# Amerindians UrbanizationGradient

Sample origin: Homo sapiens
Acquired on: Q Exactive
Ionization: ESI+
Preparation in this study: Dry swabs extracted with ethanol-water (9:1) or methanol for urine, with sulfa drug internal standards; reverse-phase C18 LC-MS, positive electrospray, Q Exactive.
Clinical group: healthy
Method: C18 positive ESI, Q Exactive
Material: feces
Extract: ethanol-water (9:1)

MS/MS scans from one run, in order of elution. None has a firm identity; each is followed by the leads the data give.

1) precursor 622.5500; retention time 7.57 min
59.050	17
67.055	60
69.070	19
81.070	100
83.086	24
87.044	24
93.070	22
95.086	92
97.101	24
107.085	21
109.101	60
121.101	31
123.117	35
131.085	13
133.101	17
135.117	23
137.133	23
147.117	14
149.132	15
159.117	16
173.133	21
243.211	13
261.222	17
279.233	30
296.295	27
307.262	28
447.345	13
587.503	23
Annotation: Small ions: 173.133 C13H17+, 159.117 C12H15+, 149.132 C11H17+, 147.117 C11H15+, 137.133 C10H17+, 131.085 C10H11+, 123.117 C9H15+, 109.101 C8H13+, 107.085 C8H11+, 97.101 C7H13+, 95.086 C7H11+, 93.070 C7H9+, 87.044 C4H7O2+, 83.086 C6H11+, 81.070 C6H9+, 69.070 C5H9+, 67.055 C5H7+, 59.050 C3H7O+. No formula scored well. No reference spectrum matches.

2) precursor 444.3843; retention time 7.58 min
57.071	1	C4H9+
60.045	4	C2H6NO+
61.995	1
69.070	2	C5H9+
73.029	8	C3H5O2+
81.070	2	C6H9+
83.086	1	C6H11+
85.029	4	C4H5O2+
89.060	2
95.085	4	C7H11+
105.070	1	C8H9+
107.086	1	C8H11+
119.086	1	C9H11+
121.101	1
133.101	1
145.100	1	C11H13+
159.117	4	C12H15+
165.091	1	C10H13O2+
196.133	1	C11H18NO2+
236.794	1
367.331	1
398.803	1
399.235	4
444.383	100	precursor
Annotation: Tentative composition C29H50NO2+. This scan alone may not settle the call. (p = 0.70)

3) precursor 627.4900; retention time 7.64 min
57.034	3	C3H5O+
69.070	2	C5H9+
81.070	9	C6H9+
83.086	2	C6H11+
95.086	5	C7H11+
97.101	3	C7H13+
107.086	2	C8H11+
109.101	3	C8H13+
115.087	2
121.101	3
133.101	3
135.117	3
149.133	2	C11H17+
301.177	8	C17H26NaO3+
305.247	2
319.224	11	C18H32NaO3+
321.240	20	C18H34NaO3+
329.245	6	C20H34NaO2+
331.261	2
345.240	2	C20H34NaO3+
347.256	25
349.272	29
411.362	39
412.366	3
627.496	100	precursor
Annotation: Ion C38H68NaO5+, likely [M+Na]+ of C38H68O5; structure open. (p = 0.78)

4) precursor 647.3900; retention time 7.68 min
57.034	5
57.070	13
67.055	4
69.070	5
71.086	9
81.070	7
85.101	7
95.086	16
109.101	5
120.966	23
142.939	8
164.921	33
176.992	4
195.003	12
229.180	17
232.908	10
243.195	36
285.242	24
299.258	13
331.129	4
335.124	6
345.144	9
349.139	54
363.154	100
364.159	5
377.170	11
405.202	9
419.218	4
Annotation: Small ions: 109.101 C8H13+, 95.086 C7H11+, 85.101 C6H13+, 81.070 C6H9+, 71.086 C5H11+, 57.070 C4H9+. No formula scored well. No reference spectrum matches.

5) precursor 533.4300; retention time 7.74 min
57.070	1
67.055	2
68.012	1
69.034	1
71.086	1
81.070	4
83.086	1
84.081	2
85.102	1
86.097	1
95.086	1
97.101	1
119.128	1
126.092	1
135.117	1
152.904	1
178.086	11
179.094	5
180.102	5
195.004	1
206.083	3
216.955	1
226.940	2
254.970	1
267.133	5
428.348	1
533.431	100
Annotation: Small ions: 97.101 C7H13+, 95.086 C7H11+, 86.097 C5H12N+, 85.102 C6H13+, 84.081 C5H10N+, 83.086 C6H11+, 81.070 C6H9+, 71.086 C5H11+, 69.034 C4H5O+, 67.055 C5H7+, 57.070 C4H9+. Ranked ion formulas (unconfirmed): C32H57N2O4+ (77% of fragment height). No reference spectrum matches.

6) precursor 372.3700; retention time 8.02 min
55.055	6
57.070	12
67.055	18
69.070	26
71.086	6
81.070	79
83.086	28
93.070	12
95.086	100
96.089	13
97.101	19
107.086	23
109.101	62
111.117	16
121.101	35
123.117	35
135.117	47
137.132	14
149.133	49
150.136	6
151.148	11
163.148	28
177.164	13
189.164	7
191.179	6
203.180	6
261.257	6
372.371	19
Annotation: Tentative composition C27H47+. The selected precursor is its M+1 isotope peak. (p = 0.60)

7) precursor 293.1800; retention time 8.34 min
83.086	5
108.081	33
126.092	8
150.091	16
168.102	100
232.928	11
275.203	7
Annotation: Small ions: 108.081 C7H10N+. No formula scored well. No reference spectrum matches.

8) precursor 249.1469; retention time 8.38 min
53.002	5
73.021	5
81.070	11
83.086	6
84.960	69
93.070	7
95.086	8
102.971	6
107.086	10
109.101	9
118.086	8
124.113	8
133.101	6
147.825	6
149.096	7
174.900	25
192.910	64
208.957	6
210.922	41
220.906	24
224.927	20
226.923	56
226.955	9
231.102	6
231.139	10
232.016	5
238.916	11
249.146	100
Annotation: The ion is C13H22NaO3+. Another ion of the same compound would help confirm this. Much of the strong signal is not assigned to this ion.

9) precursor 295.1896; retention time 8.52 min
57.070	14	C4H9+
67.055	14	C5H7+
71.050	23	C4H7O+
71.086	14	C5H11+
81.070	38	C6H9+
83.086	13	C6H11+
93.070	34	C7H9+
95.049	13	C6H7O+
95.086	50	C7H11+
107.086	33	C8H11+
109.065	31	C7H9O+
109.101	26	C8H13+
119.085	24	C9H11+
121.101	37
123.081	15	C8H11O+
125.060	30	C7H9O2+
127.112	25	C8H15O+
133.101	15
135.117	15
149.096	25	C10H13O+
149.133	28	C11H17+
151.112	13	C10H15O+
181.123	14	C11H17O2+
209.118	66	C12H17O3+ (C5H10O lost)
211.075	100
237.091	13
277.181	25	C17H25O3+ (H2O lost)
277.216	49
Annotation: Ion C17H27O4+, likely [M+H]+ of C17H26O4; structure open. (p = 0.77)

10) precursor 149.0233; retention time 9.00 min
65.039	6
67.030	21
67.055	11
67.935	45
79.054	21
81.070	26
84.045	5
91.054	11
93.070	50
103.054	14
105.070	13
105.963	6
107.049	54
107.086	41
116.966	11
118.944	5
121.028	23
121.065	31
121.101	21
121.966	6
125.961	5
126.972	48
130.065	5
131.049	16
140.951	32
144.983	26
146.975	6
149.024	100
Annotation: Tentative composition C8H5O3+. Much of the strong signal is not assigned to this ion.
